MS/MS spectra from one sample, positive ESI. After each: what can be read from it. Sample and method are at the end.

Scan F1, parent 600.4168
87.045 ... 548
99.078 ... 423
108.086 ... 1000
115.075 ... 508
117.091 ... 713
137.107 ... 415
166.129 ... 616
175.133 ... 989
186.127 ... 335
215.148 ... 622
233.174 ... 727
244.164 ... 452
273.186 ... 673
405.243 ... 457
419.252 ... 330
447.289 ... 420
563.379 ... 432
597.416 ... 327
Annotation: By mass alone: 137.107 C8H13N2+, 117.091 C6H13O2+. Formula: undetermined. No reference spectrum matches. tR 510 s.

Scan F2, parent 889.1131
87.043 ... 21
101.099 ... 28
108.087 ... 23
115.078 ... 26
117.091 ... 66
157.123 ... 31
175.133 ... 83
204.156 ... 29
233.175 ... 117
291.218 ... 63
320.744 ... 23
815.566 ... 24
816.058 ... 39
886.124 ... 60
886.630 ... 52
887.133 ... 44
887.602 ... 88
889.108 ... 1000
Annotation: By mass alone: 157.123 C9H17O2+, 117.091 C6H13O2+. Formula: undetermined. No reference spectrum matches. tR 510 s.

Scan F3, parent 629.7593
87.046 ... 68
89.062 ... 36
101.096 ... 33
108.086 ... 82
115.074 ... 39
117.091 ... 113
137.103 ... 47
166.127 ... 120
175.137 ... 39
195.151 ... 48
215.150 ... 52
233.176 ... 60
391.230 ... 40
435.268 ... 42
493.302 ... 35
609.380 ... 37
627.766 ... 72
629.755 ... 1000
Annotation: By mass alone: 117.091 C6H13O2+. Formula: undetermined. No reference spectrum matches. tR 509 s.

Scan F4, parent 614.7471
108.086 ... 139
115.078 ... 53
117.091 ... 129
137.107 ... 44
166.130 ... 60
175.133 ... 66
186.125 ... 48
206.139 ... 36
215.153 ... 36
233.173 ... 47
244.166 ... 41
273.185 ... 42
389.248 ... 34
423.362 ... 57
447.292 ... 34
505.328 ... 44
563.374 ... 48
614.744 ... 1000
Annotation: By mass alone: 137.107 C8H13N2+, 117.091 C6H13O2+. Formula: undetermined. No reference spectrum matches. tR 510 s.

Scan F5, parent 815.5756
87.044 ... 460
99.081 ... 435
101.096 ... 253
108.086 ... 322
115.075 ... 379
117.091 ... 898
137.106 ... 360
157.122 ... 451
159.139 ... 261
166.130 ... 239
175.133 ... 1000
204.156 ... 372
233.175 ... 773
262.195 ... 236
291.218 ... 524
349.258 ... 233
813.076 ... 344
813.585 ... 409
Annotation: By mass alone: 157.122 C9H17O2+, 117.091 C6H13O2+, 115.075 C6H11O2+, 101.096 C6H13O+, 87.044 C4H7O2+. Formula: undetermined. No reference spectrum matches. tR 507 s.

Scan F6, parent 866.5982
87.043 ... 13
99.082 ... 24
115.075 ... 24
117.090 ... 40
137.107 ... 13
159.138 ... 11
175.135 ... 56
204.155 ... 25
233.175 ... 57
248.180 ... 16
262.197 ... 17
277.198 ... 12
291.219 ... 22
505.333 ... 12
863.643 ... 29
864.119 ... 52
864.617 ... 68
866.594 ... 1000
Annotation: By mass alone: 159.138 C9H19O2+, 137.107 C8H13N2+, 87.043 C4H7O2+. Formula: undetermined. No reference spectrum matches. tR 513 s.

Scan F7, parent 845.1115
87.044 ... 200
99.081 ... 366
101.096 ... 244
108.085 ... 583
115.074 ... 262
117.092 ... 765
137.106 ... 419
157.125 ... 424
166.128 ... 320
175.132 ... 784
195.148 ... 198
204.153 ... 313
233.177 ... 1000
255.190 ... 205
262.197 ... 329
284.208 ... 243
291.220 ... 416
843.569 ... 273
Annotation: By mass alone: 137.106 C8H13N2+, 101.096 C6H13O+, 99.081 C6H11O+, 87.044 C4H7O2+. Formula: undetermined. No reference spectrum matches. tR 514 s.

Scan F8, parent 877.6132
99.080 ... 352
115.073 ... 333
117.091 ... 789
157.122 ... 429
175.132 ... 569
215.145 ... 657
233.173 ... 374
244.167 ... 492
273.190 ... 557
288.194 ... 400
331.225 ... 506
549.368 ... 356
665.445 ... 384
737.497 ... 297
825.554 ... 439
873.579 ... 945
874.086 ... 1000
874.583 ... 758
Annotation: By mass alone: 157.122 C9H17O2+, 117.091 C6H13O2+. Formula: undetermined. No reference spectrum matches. tR 510 s.

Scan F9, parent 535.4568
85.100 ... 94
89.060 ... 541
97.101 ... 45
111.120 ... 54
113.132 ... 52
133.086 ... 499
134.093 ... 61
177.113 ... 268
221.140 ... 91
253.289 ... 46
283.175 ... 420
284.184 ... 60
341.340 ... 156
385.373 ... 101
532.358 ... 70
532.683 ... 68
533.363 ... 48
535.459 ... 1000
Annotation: C30H63O7+; most likely C30H62O7 as [M+H]+. No structure assigned. (p = 0.72). tR 501 s.
Annotated peaks: m/z 341.340 C22H45O2+; m/z 283.175 C12H27O7+; m/z 253.289 C18H37+; m/z 113.132 C8H17+; m/z 97.101 C7H13+
Ranked candidates for C30H62O7 [M+H]+: CCCCCCCCCCCCCCCCCCOCCOCCOCCOCCOCCOCCO 43%; other 57%

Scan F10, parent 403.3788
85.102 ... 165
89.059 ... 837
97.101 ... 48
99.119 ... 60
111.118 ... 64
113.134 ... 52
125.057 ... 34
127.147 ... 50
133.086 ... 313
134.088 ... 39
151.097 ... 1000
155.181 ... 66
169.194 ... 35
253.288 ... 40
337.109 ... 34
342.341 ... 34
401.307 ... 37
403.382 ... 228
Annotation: Tentatively 2-[2-(2-octadecoxyethoxy)ethoxy]ethanol, CCCCCCCCCCCCCCCCCCOCCOCCOCCO or a related isomer (C24H50O4, [M+H]+). Class: Organooxygen compounds. (p = 0.56). tR 504 s.
Annotated peaks: m/z 403.382 C24H51O4+ (precursor); m/z 151.097 C6H15O4+; m/z 127.147 C9H19+; m/z 97.101 C7H13+; m/z 85.102 C6H13+
Ranked candidates for C24H50O4 [M+H]+: 2-[2-(2-octadecoxyethoxy)ethoxy]ethanol, CCCCCCCCCCCCCCCCCCOCCOCCOCCO 56%; CC(C)CCCCCCCCCCCCCCCOCCOCCOCCO (in silico) 4%; other 40%

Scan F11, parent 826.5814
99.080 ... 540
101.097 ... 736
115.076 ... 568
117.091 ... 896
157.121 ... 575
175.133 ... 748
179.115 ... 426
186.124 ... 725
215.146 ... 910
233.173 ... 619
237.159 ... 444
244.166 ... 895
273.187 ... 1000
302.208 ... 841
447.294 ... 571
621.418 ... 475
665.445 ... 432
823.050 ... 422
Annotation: By mass alone: 117.091 C6H13O2+, 115.076 C6H11O2+, 101.097 C6H13O+, 99.080 C6H11O+. Formula: undetermined. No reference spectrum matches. tR 505 s.

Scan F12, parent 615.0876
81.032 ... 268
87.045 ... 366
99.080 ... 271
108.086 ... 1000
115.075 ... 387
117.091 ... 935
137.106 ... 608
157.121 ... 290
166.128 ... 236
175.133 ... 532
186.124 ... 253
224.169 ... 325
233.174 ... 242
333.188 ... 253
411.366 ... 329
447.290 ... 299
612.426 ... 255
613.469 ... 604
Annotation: By mass alone: 117.091 C6H13O2+, 99.080 C6H11O+, 87.045 C4H7O2+. Formula: undetermined. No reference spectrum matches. tR 508 s.

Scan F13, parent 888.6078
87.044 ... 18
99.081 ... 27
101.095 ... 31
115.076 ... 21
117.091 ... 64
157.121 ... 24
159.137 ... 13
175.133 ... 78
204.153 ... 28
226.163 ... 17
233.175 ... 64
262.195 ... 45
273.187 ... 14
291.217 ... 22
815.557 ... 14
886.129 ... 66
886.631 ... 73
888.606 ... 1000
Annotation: By mass alone: 159.137 C9H19O2+, 117.091 C6H13O2+, 115.076 C6H11O2+, 87.044 C4H7O2+. Formula: undetermined. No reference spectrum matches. tR 511 s.

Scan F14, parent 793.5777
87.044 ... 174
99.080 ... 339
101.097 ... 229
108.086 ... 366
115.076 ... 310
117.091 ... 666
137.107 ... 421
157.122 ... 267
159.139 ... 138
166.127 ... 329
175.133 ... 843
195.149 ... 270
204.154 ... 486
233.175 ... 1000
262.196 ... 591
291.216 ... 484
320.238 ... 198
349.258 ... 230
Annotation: By mass alone: 157.122 C9H17O2+, 137.107 C8H13N2+, 115.076 C6H11O2+, 99.080 C6H11O+, 87.044 C4H7O2+. Formula: undetermined. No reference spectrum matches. tR 510 s.

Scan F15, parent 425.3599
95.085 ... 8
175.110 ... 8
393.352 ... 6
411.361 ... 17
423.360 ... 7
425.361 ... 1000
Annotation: Best ion formula, uncertain: C24H50NaO4+. This ion alone may not settle the call. tR 503 s.

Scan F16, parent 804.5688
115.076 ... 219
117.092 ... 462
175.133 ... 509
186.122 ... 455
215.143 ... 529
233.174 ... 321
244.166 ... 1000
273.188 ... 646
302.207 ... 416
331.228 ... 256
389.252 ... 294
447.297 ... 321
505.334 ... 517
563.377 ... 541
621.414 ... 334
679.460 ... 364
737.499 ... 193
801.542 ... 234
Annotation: By mass alone: 115.076 C6H11O2+. Formula: undetermined. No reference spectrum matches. tR 506 s.

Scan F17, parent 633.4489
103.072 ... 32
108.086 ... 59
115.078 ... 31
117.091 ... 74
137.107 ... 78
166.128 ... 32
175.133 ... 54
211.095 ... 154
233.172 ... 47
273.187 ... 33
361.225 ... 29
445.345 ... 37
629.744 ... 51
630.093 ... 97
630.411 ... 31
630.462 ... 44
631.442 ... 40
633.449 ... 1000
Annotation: Best ion formula, uncertain: C39H62NaO5+. This ion alone may not settle the call. tR 514 s.

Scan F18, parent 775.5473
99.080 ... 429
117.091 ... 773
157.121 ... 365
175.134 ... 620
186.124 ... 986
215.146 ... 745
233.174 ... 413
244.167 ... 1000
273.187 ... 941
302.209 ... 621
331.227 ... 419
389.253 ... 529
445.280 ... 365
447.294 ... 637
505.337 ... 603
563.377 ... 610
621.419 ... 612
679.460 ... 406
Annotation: By mass alone: 117.091 C6H13O2+. Formula: undetermined. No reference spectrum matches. tR 501 s.

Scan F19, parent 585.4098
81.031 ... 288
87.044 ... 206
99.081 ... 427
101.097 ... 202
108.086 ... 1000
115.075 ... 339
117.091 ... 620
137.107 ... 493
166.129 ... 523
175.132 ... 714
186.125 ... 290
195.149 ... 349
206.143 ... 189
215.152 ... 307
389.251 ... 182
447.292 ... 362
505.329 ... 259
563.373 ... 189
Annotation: By mass alone: 137.107 C8H13N2+, 117.091 C6H13O2+, 115.075 C6H11O2+, 99.081 C6H11O+, 87.044 C4H7O2+. Formula: undetermined. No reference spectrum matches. tR 512 s.

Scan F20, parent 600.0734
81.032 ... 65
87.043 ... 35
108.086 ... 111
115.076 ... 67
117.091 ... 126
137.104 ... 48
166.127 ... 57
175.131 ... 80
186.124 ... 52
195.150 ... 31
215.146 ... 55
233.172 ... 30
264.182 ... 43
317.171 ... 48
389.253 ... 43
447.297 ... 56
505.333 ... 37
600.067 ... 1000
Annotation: By mass alone: 117.091 C6H13O2+, 115.076 C6H11O2+. Formula: undetermined. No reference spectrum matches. tR 512 s.

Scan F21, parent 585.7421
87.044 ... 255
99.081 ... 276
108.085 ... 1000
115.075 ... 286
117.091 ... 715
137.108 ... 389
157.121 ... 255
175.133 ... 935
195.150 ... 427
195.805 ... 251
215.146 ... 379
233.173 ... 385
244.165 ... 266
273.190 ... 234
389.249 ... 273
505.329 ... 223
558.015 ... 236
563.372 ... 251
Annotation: By mass alone: 117.091 C6H13O2+, 87.044 C4H7O2+. Formula: undetermined. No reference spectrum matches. tR 513 s.

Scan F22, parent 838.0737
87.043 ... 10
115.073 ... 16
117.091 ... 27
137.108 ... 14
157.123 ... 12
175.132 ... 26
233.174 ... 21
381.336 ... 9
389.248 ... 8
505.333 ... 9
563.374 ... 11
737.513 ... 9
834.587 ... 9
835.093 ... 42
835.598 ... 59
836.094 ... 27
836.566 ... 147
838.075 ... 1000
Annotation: By mass alone: 157.123 C9H17O2+, 117.091 C6H13O2+, 87.043 C4H7O2+. Formula: undetermined. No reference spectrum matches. tR 506 s.

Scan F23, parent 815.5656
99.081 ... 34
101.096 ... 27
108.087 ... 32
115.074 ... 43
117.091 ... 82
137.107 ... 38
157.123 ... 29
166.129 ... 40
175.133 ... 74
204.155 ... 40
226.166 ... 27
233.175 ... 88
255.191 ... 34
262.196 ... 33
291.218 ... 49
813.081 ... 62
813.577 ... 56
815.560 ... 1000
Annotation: By mass alone: 137.107 C8H13N2+, 117.091 C6H13O2+, 101.096 C6H13O+, 99.081 C6H11O+. Formula: undetermined. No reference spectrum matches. tR 507 s.

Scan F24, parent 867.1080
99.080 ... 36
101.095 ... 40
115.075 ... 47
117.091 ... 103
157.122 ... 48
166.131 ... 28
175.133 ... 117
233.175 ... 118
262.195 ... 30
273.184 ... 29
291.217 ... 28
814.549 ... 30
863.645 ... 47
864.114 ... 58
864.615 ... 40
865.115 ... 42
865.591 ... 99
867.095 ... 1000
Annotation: By mass alone: 157.122 C9H17O2+, 117.091 C6H13O2+. Formula: undetermined. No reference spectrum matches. tR 512 s.

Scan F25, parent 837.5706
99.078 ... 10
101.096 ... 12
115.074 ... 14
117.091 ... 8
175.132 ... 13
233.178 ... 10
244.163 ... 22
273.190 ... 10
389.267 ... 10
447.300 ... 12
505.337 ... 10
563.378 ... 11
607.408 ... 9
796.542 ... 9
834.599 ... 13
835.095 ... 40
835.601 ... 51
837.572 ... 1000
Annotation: By mass alone: 117.091 C6H13O2+, 101.096 C6H13O+. Formula: undetermined. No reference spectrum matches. tR 508 s.
